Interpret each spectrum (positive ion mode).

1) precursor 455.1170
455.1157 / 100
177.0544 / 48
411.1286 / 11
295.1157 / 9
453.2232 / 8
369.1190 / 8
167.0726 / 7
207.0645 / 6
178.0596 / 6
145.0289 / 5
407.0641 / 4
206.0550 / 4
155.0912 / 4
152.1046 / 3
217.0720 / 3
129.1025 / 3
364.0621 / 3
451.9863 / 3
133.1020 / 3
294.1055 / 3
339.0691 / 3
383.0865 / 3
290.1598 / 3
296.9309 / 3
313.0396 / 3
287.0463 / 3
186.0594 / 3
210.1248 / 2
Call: Mass differences fit CO2 to 411.1286, C3H2O3 to 369.1190. Fragments with one fitting formula: 133.1020 C10H13+. No formula scored well. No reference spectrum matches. Retention 1.5 min.

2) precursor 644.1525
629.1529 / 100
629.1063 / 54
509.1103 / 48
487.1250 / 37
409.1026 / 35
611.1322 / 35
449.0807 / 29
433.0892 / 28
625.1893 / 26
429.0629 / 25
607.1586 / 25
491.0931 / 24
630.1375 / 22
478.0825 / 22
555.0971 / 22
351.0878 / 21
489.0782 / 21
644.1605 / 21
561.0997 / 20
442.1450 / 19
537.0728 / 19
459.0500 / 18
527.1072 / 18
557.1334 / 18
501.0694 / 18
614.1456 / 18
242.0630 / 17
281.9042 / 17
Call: Mass differences fit CH2O to 614.1456. No formula scored well. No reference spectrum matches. Retention 1.9 min.

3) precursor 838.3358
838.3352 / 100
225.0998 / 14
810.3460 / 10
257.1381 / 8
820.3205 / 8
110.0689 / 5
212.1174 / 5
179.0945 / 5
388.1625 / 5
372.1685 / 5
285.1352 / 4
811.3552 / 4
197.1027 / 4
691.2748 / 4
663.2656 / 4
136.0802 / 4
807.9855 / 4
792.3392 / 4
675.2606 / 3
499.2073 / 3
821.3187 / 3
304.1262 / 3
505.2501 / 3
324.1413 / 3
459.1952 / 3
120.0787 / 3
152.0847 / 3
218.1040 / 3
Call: Mass differences fit H2O to 820.3205, CO to 810.3460. No formula scored well. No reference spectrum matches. Retention 2.0 min.

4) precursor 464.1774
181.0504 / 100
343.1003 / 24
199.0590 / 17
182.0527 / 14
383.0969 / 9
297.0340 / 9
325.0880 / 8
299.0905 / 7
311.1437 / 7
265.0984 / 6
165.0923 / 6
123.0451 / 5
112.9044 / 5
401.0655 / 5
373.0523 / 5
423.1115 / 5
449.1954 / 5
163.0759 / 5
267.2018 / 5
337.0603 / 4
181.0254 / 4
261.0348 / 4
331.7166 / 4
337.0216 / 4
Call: Fragment formulas: 199.0590 C9H11O5+, 181.0504 C9H9O4+. Likely COc1cc(C(=O)OCC2OC(OC(C)(C)C(=O)O)C(O)C(O)C2O)cc(OC)c1O or a close isomer (C19H26O12, [M+NH4]+). Retention 2.3 min.
Candidates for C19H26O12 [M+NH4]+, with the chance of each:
  COc1cc(C(=O)OCC2OC(OC(C)(C)C(=O)O)C(O)C(O)C2O)cc(OC)c1O, p=0.43
  none of these, p=0.57

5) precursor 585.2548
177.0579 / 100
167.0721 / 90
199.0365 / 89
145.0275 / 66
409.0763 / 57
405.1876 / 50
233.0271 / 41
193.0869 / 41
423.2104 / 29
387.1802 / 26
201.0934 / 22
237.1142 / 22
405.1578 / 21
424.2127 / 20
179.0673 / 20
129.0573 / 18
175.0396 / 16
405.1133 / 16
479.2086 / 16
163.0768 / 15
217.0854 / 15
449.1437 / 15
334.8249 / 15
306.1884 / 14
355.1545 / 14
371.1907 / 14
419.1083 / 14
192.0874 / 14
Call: Mass differences fit C6H12O6 to 405.1876. Tentative composition C28H41O13+. This scan alone may not settle the call. Retention 2.4 min.

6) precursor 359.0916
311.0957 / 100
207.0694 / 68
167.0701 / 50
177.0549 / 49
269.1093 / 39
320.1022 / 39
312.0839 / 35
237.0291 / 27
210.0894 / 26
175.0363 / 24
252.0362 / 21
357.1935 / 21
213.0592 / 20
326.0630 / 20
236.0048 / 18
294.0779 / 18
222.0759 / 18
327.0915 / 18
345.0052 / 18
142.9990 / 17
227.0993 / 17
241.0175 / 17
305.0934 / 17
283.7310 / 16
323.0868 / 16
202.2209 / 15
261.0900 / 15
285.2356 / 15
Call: Tentative composition C20H16NaO5+. Another ion of the same compound would help confirm this. Retention 2.6 min.

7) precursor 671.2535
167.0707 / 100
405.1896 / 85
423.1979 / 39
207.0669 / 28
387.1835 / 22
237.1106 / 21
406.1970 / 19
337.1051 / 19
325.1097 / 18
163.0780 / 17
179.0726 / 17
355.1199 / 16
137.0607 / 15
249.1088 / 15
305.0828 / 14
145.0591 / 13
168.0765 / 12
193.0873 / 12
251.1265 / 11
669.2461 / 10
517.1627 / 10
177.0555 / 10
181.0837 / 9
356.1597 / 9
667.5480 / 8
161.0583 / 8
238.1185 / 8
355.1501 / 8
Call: Tentative composition C31H43O16+. This scan alone may not settle the call. Retention 2.7 min.

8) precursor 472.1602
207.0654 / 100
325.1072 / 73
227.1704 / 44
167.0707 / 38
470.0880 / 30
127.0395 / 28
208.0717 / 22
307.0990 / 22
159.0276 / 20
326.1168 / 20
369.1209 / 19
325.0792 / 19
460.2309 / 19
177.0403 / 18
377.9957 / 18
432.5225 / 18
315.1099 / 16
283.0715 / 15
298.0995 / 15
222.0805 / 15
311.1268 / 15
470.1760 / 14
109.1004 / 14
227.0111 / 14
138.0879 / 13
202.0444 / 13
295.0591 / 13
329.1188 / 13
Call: No formula scored well. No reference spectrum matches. Retention 2.7 min.

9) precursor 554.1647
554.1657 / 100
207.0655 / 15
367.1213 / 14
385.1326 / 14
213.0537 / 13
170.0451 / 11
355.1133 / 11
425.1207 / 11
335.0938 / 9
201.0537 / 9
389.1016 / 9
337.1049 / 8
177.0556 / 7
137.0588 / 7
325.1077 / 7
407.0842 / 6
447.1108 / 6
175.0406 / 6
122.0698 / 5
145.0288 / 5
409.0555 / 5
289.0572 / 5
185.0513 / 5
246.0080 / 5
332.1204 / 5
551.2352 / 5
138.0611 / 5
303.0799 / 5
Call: Mass differences fit C5H7NO3 to 425.1207. Tentative composition C26H29NNaO11+. Another ion of the same compound would help confirm this. Retention 2.9 min.

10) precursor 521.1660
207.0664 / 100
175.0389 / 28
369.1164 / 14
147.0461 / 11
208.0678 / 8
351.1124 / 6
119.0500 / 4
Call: Peaks explained: 207.0664 C11H11O4+, 175.0389 C10H7O3+. Tentative composition C25H29O12+. Retention 3.0 min.

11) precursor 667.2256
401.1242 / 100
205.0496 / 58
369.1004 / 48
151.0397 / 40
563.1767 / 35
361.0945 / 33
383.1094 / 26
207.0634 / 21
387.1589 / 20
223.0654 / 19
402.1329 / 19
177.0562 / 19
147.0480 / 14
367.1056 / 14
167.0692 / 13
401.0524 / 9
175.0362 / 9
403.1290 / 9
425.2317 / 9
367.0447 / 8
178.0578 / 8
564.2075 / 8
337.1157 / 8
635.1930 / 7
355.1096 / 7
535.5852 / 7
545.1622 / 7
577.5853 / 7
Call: Main product ions: 401.1242 C21H21O8+, 205.0496 C11H9O4+. Ion C31H39O16+, likely [M+H]+ of C31H38O16; structure open. Retention 3.4 min.

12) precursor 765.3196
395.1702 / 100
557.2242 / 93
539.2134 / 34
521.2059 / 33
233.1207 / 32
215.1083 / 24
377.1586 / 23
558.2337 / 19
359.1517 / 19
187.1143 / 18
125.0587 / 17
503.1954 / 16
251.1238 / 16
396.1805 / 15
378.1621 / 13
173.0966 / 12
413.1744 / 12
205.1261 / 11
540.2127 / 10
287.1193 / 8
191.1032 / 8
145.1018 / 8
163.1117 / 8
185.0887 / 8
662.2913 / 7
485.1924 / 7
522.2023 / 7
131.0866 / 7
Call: Assigned ions: 557.2242 C26H37O13+, 539.2134 C26H35O12+, 521.2059 C19H37O16+, 395.1702 C20H27O8+. Tentative composition C34H53O19+. Retention 3.6 min.

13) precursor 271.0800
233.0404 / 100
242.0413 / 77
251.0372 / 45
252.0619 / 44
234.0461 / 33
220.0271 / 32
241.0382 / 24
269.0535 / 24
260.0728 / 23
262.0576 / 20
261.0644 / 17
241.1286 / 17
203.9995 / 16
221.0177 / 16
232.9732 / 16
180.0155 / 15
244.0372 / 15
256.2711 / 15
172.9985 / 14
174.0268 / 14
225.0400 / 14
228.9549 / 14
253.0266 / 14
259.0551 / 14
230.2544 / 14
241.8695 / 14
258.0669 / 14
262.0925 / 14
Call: Mass differences fit C2H6O to 225.0400, C3H9NO2 to 180.0155. No formula scored well. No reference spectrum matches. Retention 5.2 min.

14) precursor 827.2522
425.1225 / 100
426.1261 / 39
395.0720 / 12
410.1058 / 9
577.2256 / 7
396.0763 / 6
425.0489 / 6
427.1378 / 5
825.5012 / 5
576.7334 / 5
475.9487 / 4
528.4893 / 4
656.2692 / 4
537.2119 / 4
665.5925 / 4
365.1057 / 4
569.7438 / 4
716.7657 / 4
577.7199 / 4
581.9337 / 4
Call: Tentative composition C42H44NaO16+. Another ion of the same compound would help confirm this. Retention 5.3 min.

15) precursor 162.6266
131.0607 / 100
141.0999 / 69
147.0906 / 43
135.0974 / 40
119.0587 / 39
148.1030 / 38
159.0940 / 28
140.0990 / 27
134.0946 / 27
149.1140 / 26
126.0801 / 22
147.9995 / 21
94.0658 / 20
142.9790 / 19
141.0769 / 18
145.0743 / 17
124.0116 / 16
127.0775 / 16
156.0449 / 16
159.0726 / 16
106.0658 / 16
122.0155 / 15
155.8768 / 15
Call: No formula scored well. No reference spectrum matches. Retention 5.6 min.

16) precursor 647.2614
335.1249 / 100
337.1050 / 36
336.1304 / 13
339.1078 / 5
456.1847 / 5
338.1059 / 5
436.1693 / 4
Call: Tentative composition C38H40NaO8+. This scan alone may not settle the call. Retention 6.8 min.

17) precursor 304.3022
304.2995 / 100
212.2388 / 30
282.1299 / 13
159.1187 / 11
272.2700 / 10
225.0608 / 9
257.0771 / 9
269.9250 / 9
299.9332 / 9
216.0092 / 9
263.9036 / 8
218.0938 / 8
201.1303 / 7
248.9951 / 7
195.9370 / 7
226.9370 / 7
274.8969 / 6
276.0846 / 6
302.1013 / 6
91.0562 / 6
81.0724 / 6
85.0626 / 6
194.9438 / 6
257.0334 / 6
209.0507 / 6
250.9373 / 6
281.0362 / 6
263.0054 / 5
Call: Tentatively Benzododecinium, CCCCCCCCCCCC[N+](C)(C)Cc1ccccc1 or a related isomer (C21H38N, [M]+). Retention 6.9 min.

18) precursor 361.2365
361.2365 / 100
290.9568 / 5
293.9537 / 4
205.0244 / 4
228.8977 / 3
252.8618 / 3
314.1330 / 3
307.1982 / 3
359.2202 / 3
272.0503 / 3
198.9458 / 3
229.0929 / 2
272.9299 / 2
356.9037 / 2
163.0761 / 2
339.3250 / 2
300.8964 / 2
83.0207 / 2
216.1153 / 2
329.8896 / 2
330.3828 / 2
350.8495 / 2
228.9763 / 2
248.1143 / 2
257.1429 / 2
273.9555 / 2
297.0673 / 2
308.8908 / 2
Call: Tentative composition C20H34NaO4+. Another ion of the same compound would help confirm this. Retention 7.4 min.

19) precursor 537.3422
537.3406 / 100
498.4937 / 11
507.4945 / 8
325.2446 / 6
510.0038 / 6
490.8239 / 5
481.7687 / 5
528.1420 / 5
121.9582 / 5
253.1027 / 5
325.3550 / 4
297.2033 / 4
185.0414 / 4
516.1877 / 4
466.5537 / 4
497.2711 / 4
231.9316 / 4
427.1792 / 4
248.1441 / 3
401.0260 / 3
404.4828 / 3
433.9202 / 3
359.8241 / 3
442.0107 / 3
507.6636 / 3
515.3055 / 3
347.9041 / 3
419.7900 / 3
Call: Tentative composition C28H50NaO8+. Another ion of the same compound would help confirm this. Retention 7.5 min.

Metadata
Organism or sample type: Citrus sinensis
Acquired on: maXis 4G
Preparation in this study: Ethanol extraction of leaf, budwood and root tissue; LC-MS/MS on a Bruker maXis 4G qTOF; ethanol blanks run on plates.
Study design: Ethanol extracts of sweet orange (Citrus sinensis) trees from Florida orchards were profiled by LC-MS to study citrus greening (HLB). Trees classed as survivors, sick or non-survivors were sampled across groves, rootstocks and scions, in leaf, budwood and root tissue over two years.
Extract: ethanol
Strain: Hamlin scion
Health: Survivor
Genotype: rootstock Swingle
Disease rating: 1
Material: Budwood
Setting: orchard grove
Study: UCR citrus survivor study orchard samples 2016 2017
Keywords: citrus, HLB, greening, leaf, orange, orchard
